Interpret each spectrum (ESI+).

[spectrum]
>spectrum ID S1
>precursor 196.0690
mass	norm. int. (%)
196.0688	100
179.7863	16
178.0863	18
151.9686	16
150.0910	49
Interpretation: Ion formula probably C6H11N3NaO3+. This ion alone may not settle the call. Elutes at 4.2 min. Energy setting: 35.

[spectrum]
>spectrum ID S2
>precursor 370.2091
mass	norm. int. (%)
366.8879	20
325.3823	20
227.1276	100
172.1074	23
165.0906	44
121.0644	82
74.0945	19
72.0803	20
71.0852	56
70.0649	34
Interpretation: Not annotated. The spectrum may be mixed. Elutes at 4.2 min. Energy setting: 35.

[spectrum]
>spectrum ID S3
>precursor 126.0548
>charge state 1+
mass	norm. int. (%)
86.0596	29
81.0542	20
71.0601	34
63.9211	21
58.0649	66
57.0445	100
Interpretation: Likely formula C6H7NO2 ([M+H]+, ion C6H8NO2+). Some main peaks are unassigned, so the spectrum may be mixed. Elutes at 4.2 min. Energy setting: 35.

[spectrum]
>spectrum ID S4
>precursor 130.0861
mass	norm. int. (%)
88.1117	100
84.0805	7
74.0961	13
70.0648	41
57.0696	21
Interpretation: Likely formula C6H11NO2 ([M+H]+, ion C6H12NO2+). The spectrum may be mixed. Elutes at 4.2 min. Energy setting: 35.

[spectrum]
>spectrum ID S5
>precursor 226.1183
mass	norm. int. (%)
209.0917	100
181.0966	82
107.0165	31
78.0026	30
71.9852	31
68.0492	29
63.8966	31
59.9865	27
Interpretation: Ion formula probably C10H16N3O3+. The spectrum may be mixed. Elutes at 4.2 min. Energy setting: 35.
Peak assignments: m/z 68.0492 C4H6N+; m/z 181.0966 C9H13N2O2+; m/z 209.0917 C10H13N2O3+

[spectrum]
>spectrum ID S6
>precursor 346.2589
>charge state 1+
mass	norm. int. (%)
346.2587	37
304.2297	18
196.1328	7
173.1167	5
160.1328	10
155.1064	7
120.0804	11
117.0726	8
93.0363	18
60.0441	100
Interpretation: Formula candidates: C18H36NO5+ (58% of fragment height). Assuming C18H36NO5+: peaks explained: 173.1167 C9H17O3+, 160.1328 C8H18NO2+, 155.1064 C9H15O2+, 120.0804 C8H10N+, 60.0441 C2H6NO+. Elutes at 4.2 min. Energy setting: 35.

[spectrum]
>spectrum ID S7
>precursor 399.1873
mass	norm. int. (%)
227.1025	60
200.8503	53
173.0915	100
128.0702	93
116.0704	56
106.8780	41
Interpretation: Likely formula C17H26N4O7 ([M+H]+, ion C17H27N4O7+). Class: Polypeptides. Elutes at 4.2 min. Energy setting: 35.
Peak assignments: m/z 116.0704 C5H10NO2+; m/z 128.0702 C6H10NO2+; m/z 173.0915 C7H13N2O3+; m/z 227.1025 C10H15N2O4+

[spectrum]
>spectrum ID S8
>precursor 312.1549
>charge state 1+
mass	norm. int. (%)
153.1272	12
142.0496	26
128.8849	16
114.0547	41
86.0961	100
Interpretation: Ion formula probably C14H22N3O5+. Elutes at 4.3 min. Energy setting: 35.
Peak assignments: m/z 86.0961 C5H12N+; m/z 114.0547 C5H8NO2+; m/z 142.0496 C6H8NO3+; m/z 153.1272 C10H17O+

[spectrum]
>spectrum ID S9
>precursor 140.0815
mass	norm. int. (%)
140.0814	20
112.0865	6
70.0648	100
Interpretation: Likely formula C6H9N3O ([M+H]+, ion C6H10N3O+). Elutes at 4.3 min. Energy setting: 35.
Peak assignments: m/z 70.0648 C4H8N+; m/z 112.0865 C5H10N3+; m/z 140.0814 precursor

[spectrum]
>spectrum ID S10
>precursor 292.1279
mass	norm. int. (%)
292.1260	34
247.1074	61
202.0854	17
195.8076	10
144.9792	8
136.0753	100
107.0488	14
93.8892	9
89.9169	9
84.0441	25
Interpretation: Ion formula probably C14H18N3O4+. Class: Carboxylic acids and derivatives. Elutes at 4.3 min. Energy setting: 35.
Peak assignments: m/z 84.0441 C4H6NO+; m/z 107.0488 C7H7O+; m/z 136.0753 C8H10NO+; m/z 202.0854 C12H12NO2+; m/z 247.1074 C13H15N2O3+; m/z 292.1260 precursor

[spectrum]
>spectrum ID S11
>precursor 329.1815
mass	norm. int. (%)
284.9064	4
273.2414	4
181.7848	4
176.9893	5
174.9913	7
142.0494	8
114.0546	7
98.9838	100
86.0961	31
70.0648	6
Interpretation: Ion formula probably C14H25N4O5+. This ion alone may not settle the call. Some main peaks are unassigned, so the spectrum may be mixed. The spectrum may be mixed. Elutes at 4.3 min. Energy setting: 35.

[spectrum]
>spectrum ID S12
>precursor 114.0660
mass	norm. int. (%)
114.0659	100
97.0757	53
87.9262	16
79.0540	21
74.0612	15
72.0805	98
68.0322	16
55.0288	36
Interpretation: Ion formula C4H8N3O+; adduct and structure open. A better scan would help confirm this. The spectrum may be mixed. Elutes at 4.3 min. Energy setting: 35.

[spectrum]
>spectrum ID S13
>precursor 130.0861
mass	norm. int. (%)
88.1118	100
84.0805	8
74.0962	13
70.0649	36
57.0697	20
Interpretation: Likely formula C6H11NO2 ([M+H]+, ion C6H12NO2+). The spectrum may be mixed. Elutes at 4.3 min. Energy setting: 35.

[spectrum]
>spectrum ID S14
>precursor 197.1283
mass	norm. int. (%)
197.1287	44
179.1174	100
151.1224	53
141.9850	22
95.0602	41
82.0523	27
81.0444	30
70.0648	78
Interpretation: Likely formula C10H16N2O2 ([M+H]+, ion C10H17N2O2+). The spectrum may be mixed. Elutes at 4.3 min. Energy setting: 35.
Peak assignments: m/z 70.0648 C4H8N+; m/z 81.0444 C4H5N2+; m/z 95.0602 C5H7N2+; m/z 151.1224 C9H15N2+; m/z 179.1174 C10H15N2O+; m/z 197.1287 precursor

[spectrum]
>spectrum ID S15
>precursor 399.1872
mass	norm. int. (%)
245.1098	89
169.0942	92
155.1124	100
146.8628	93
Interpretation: Ion formula probably C17H27N4O7+. A better scan would help confirm this. Elutes at 4.3 min. Energy setting: 35.

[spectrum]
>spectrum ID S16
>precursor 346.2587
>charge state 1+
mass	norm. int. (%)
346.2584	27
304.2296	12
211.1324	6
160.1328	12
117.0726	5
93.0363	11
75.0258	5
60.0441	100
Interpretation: Formula candidates: C18H36NO5+ (52% of fragment height). Elutes at 4.3 min. Energy setting: 35.

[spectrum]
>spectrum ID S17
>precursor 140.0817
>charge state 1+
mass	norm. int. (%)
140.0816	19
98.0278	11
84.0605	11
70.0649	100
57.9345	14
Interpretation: Likely formula C6H9N3O ([M+H]+, ion C6H10N3O+). Elutes at 4.3 min. Energy setting: 35.
Peak assignments: m/z 70.0649 C4H8N+; m/z 140.0816 precursor
Possible structures for C6H9N3O [M+H]+ (probability): 5-pyrrolidin-2-yl-1,2,4-oxadiazole, c1noc(C2CCCN2)n1: 0.06; 5-(1-methylazetidin-2-yl)-1,2,4-oxadiazole, CN1CCC1c1ncno1: 0.04; not listed: 0.90

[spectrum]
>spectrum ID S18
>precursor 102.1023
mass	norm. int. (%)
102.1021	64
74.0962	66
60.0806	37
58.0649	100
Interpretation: Likely formula C4H11N3 ([M+H]+, ion C4H12N3+). The spectrum may be mixed. Elutes at 4.3 min. Energy setting: 35.
Peak assignments: m/z 58.0649 C3H8N+; m/z 60.0806 C3H10N+; m/z 102.1021 precursor

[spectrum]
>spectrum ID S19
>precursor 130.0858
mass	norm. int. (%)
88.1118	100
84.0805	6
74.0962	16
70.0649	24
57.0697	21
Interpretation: Ion formula C6H12NO2+; adduct and structure open. A better scan would help confirm this. The spectrum may be mixed. Elutes at 4.3 min. Energy setting: 35.

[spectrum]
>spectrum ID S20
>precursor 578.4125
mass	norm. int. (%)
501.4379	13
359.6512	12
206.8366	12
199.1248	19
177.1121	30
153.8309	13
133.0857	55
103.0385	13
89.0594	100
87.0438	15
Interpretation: Unknown. The spectrum may be mixed. Elutes at 4.3 min. Energy setting: 35.

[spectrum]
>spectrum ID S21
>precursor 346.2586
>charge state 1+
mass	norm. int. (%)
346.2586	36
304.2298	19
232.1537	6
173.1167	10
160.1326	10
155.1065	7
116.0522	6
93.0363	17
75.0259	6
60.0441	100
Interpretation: Formula candidates: C18H36NO5+ (57% of fragment height). Assuming C18H36NO5+: main product ions: 232.1537 C11H22NO4+, 173.1167 C9H17O3+, 160.1326 C8H18NO2+, 155.1065 C9H15O2+, 60.0441 C2H6NO+. Elutes at 4.4 min. Energy setting: 35.

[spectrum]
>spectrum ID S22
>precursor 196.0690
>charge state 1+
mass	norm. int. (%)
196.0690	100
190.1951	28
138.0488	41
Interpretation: Ion formula probably C6H11N3NaO3+. This ion alone may not settle the call. Elutes at 4.4 min. Energy setting: 35.

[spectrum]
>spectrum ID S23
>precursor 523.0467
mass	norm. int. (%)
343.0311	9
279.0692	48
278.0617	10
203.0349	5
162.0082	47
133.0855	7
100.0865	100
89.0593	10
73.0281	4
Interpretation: Formula candidates: C12H21N4O15P2+ (88% of fragment height). If right, neutral C12H20N4O15P2, [M+H]+. Assuming C12H21N4O15P2+: fragment formulas: 133.0855 C6H13O3+, 100.0865 C4H10N3+, 89.0593 C4H9O2+, 73.0281 C3H5O2+. The spectrum may be mixed. Elutes at 4.4 min. Energy setting: 35.

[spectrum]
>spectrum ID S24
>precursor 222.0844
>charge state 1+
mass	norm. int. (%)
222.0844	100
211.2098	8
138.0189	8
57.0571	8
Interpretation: Likely formula C8H13N3O3 ([M+Na]+, ion C8H13N3NaO3+). Class: Carboxylic acids and derivatives. This ion alone may not settle the call. Elutes at 4.4 min. Energy setting: 35.
Peak assignments: m/z 138.0189 C6H4NO3+; m/z 222.0844 precursor

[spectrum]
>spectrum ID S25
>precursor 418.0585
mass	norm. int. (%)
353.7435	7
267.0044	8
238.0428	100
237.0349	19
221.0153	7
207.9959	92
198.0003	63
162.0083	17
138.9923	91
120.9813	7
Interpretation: Reads as metal adduct ion. Elutes at 4.4 min. Energy setting: 35.

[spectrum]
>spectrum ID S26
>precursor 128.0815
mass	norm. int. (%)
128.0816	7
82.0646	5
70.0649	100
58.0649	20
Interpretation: Likely formula C5H9N3O ([M+H]+, ion C5H10N3O+). The spectrum may be mixed. Elutes at 4.4 min. Energy setting: 35.
Peak assignments: m/z 58.0649 C3H8N+; m/z 70.0649 C4H8N+; m/z 128.0816 precursor

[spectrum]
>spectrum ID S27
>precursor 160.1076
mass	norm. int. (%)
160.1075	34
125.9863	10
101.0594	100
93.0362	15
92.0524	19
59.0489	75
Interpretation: Likely formula C6H13N3O2 ([M+H]+, ion C6H14N3O2+). Elutes at 4.4 min. Energy setting: 35.
Peak assignments: m/z 59.0489 C3H7O+; m/z 101.0594 C5H9O2+; m/z 160.1075 precursor
Possible structures for C6H13N3O2 [M+H]+ (probability): Guanidinobutyric acid methyl ester, COC(=O)CCCNC(=N)N: 0.15; delta-guanidinovaleric acid, N=C(N)NCCCCC(=O)O: 0.10; not listed: 0.75

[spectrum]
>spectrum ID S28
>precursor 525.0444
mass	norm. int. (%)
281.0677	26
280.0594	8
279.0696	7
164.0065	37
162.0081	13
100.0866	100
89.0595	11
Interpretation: Unknown. Elutes at 4.5 min. Energy setting: 35.

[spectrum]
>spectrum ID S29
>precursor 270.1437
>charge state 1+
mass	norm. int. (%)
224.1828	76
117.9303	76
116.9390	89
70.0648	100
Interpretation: Ion formula probably C12H20N3O4+. A better scan would help confirm this. Some main peaks are unassigned, so the spectrum may be mixed. The spectrum may be mixed. Elutes at 4.5 min. Energy setting: 35.

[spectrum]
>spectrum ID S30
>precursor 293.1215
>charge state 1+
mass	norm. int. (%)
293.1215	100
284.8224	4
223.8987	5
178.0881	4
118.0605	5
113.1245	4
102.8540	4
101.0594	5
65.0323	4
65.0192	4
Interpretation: Ion formula probably C11H18N4NaO4+. A better scan would help confirm this. Elutes at 4.5 min. Energy setting: 35.

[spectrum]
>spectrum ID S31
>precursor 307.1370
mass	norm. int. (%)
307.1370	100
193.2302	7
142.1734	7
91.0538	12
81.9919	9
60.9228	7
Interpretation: Ion formula probably C12H20N4NaO4+. A better scan would help confirm this. Elutes at 4.5 min. Energy setting: 35.

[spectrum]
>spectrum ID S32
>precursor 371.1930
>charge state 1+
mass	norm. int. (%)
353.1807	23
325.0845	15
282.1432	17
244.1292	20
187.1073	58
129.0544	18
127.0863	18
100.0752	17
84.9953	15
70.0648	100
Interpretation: Neutral losses: H2O to 353.1807. Formula candidates: C16H27N4O6+ (76% of fragment height). Elutes at 4.5 min. Energy setting: 35.

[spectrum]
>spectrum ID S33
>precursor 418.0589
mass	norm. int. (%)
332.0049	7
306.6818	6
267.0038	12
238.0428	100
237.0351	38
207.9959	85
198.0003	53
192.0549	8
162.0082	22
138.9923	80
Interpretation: Reads as metal adduct ion. Elutes at 4.5 min. Energy setting: 35.

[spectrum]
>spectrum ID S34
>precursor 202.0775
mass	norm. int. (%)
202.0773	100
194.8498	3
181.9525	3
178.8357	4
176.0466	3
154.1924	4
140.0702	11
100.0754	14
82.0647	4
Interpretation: Unassigned. Elutes at 4.5 min. Energy setting: 35.

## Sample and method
Instrument: Obitrap ID-X Tribrid
Sample: method: HILIC, positive ESI, metabolomics; run type: pooled QC; material: Bone
Project: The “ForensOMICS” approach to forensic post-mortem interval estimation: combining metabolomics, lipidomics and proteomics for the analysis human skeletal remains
